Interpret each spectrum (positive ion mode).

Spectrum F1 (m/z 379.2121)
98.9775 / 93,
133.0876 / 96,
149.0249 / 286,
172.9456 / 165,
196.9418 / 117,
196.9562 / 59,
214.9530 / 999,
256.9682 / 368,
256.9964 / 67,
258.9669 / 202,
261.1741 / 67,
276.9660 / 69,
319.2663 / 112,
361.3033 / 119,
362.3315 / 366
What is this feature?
Ion formula probably C21H31O6+. This scan alone may not settle the call. Some main peaks are unassigned, so the spectrum may be mixed. Retention time: 3.4 min.

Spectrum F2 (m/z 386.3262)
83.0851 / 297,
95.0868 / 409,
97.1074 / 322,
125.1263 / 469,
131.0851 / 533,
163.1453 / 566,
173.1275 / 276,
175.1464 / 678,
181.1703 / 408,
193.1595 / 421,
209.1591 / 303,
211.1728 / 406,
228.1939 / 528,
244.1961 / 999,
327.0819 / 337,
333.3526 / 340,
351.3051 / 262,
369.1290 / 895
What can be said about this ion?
Ion formula probably C22H44NO4+. Retention time: 3.4 min.

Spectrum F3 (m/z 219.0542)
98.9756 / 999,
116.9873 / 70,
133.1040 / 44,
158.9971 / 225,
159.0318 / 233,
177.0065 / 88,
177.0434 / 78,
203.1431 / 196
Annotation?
Likely metal adduct ion. (p = 0.60). Retention time: 3.3 min.

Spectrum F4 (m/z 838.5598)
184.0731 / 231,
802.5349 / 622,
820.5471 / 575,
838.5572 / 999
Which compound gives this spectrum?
Ion formula probably C46H81NO10P+. Likely class: Glycerophospholipids. (p = 0.51). Retention time: 3.2 min.
Peak formulas, by exact mass: 838.5572 = C46H81NO10P+ precursor; 820.5471 = C46H79NO9P+ (H2O lost); 184.0731 = C5H15NO4P+

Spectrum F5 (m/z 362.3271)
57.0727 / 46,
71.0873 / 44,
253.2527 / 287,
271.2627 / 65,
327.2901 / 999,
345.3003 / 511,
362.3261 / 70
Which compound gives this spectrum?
Probably MG 17:0, C20H40O4, as [M+NH4]+. (p = 0.83). Retention time: 3.2 min.
Peak formulas, by exact mass: 362.3261 = C20H44NO4+ precursor; 345.3003 = C20H41O4+ (NH3 lost); 327.2901 = C20H39O3+ (H2O + NH3 lost); 271.2627 = C17H35O2+ (C3H9NO2 lost); 253.2527 = C17H33O+ (C3H11NO3 lost)

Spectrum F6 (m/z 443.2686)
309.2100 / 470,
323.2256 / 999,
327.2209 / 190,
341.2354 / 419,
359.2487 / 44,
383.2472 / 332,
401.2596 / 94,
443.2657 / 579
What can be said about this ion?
Precursor loses C2H4O2 to 383.2472. Formula candidates: C29H35N2O2+ (95% of fragment height). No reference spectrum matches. Retention time: 3.2 min.

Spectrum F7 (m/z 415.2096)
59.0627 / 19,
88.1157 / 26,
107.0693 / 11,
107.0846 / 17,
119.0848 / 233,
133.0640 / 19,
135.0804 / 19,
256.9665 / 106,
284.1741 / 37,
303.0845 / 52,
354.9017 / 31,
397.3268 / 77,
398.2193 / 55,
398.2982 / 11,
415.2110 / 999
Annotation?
Ion formula probably C22H32NaO6+. This scan alone may not settle the call. Retention time: 3.0 min.

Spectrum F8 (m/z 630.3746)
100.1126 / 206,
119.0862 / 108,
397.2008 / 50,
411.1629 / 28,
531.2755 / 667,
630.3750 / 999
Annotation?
Fragments with one fitting formula: 119.0862 C9H11+, 100.1126 C6H14N+. Formula: undetermined. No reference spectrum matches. Retention time: 3.1 min.

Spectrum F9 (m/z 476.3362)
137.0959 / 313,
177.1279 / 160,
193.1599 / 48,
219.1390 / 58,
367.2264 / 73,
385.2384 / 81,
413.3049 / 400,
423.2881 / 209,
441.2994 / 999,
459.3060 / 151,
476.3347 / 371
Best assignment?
Likely formula C28H42O5 ([M+NH4]+, ion C28H46NO5+). (p = 0.82). Retention time: 3.2 min.
Peak formulas, by exact mass: 476.3347 = C28H46NO5+ precursor; 441.2994 = C28H41O4+ (H2O + NH3 lost); 423.2881 = C28H39O3+ (2 H2O + NH3 lost); 413.3049 = C27H41O3+ (CH5NO2 lost); 219.1390 = C14H19O2+; 193.1599 = C13H21O+; 177.1279 = C12H17O+; 137.0959 = C9H13O+

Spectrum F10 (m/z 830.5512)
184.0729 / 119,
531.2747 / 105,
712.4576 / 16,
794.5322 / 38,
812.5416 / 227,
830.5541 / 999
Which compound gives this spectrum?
Precursor loses H2O to 812.5416, 2 H2O to 794.5322. Formula: undetermined. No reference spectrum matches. Retention time: 3.1 min.

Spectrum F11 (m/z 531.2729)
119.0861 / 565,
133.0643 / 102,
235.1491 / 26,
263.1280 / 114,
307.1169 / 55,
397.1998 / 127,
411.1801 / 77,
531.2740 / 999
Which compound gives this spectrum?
Ion formula probably C33H39O6+. Another ion of the same compound would help confirm this. (p = 0.88). Retention time: 3.1 min.
Peak formulas, by exact mass: 531.2740 = C33H39O6+ precursor; 411.1801 = C24H27O6+ (C9H12 lost); 397.1998 = C24H29O5+ (C9H10O lost); 307.1169 = C16H19O6+; 263.1280 = C15H19O4+; 235.1491 = C18H19+; 133.0643 = C9H9O+; 119.0861 = C9H11+

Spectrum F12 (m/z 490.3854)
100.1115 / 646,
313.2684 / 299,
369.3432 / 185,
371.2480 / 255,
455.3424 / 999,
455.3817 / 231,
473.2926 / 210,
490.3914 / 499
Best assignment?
Ion formula probably C30H52NO4+. This scan alone may not settle the call. Retention time: 3.4 min.

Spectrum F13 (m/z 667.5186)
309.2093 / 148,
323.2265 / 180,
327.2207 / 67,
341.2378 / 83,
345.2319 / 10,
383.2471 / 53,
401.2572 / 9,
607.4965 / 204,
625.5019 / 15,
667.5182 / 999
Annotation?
Formula candidates: C45H67N2O2+ (87% of fragment height). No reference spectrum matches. Retention time: 3.2 min.

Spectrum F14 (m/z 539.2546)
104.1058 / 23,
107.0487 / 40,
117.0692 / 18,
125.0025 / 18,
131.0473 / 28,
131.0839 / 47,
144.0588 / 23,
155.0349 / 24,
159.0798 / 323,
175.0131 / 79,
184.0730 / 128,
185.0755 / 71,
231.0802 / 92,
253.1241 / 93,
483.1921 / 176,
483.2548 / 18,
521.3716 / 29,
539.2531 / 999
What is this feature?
Precursor loses C4H8 to 483.1921. Fragments with one fitting formula: 155.0349 C7H7O4+. Formula: undetermined. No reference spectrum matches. Retention time: 3.0 min.

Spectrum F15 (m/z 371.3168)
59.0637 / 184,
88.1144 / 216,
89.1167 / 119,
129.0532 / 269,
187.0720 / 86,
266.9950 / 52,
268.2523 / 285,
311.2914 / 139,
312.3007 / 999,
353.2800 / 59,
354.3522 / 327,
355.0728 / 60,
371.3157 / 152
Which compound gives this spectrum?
Ion formula probably C22H43O4+. This scan alone may not settle the call. Retention time: 3.4 min.

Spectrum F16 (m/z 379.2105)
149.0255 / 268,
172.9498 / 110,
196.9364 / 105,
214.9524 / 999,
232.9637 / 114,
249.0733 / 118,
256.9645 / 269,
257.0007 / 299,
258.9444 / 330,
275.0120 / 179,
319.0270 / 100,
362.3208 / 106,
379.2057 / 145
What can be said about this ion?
Ion formula probably C21H31O6+. This scan alone may not settle the call. Some main peaks are unassigned, so the spectrum may be mixed. Retention time: 3.0 min.

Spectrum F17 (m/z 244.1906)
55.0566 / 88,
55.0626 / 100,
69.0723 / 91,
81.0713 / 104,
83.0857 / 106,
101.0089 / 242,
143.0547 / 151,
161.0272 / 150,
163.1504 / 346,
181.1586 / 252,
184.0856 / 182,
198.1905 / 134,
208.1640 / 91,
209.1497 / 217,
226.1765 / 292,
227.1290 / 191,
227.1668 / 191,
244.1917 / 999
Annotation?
Ion formula C13H26NO3+; adduct and structure open. Retention time: 3.3 min.

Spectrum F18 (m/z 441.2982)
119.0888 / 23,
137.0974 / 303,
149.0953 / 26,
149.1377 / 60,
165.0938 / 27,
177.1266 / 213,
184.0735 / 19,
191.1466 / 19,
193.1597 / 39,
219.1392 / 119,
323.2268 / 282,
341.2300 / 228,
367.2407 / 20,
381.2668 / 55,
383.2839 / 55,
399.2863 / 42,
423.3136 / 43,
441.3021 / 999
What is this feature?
Fragments with one fitting formula: 137.0974 C9H13O+. Formula: undetermined. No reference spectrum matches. Retention time: 3.2 min.

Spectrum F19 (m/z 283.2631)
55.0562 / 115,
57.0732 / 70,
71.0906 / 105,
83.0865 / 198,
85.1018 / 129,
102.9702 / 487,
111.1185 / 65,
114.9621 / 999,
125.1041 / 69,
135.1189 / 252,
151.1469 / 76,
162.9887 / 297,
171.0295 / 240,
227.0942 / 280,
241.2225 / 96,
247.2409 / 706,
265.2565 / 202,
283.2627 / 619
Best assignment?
Ion formula probably C18H35O2+. Retention time: 3.1 min.

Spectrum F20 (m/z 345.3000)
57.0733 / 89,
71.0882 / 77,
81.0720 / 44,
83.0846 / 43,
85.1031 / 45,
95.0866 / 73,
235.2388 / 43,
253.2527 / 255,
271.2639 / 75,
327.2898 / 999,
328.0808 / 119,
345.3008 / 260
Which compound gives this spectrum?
Tentatively the lipid MG 17:0 (C20H40O4, [M+H]+). (p = 0.62). Retention time: 3.2 min.
Peak formulas, by exact mass: 345.3008 = C20H41O4+ precursor; 327.2898 = C20H39O3+ (H2O lost); 271.2639 = C17H35O2+ (C3H6O2 lost); 253.2527 = C17H33O+ (C3H8O3 lost); 95.0866 = C7H11+

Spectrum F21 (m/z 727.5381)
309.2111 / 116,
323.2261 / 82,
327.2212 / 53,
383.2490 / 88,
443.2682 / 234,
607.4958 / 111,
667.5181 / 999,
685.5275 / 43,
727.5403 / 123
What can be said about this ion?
Precursor loses C2H4O2 to 667.5181. Formula candidates: C40H76N2O7P+ (100% of fragment height). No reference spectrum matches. Retention time: 3.2 min.

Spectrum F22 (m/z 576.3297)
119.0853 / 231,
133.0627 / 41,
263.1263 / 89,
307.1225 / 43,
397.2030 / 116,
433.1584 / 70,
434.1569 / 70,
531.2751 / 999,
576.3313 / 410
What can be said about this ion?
Precursor loses C2H7N to 531.2751. Fragments with one fitting formula: 119.0853 C9H11+. Formula: undetermined. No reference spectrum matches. Retention time: 3.1 min.

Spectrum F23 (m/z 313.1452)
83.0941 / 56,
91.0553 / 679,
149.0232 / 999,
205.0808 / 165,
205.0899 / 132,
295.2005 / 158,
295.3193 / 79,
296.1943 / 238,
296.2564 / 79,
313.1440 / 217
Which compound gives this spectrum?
[M+H]+ of C19H20O4; a weak lead is Benzyl butyl phthalate, CCCCOC(=O)c1ccccc1C(=O)OCc1ccccc1 or something close to it. This scan alone may not settle the call. (p = 0.62). Retention time: 3.3 min.
Chance of each structure for C19H20O4 [M+H]+: 0.62 Benzyl butyl phthalate, CCCCOC(=O)c1ccccc1C(=O)OCc1ccccc1; 0.38 something else
Peak formulas, by exact mass: 313.1440 = C19H21O4+ precursor; 149.0232 = C8H5O3+ (C11H16O lost); 91.0553 = C7H7+

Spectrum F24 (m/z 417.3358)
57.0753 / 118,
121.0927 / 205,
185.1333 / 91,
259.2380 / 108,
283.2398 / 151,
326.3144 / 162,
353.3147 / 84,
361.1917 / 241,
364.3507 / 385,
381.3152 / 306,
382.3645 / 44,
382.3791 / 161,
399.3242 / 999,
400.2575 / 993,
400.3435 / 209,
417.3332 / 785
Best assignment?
Ion formula probably C27H45O3+. Retention time: 3.3 min.

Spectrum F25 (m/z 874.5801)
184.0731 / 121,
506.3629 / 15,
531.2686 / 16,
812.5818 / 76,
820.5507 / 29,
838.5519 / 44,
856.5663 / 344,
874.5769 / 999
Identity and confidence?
Ion formula probably C46H85NO12P+. Retention time: 3.0 min.

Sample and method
Run type: pooled QC
Method: reversed phase LC-QTOF
Title: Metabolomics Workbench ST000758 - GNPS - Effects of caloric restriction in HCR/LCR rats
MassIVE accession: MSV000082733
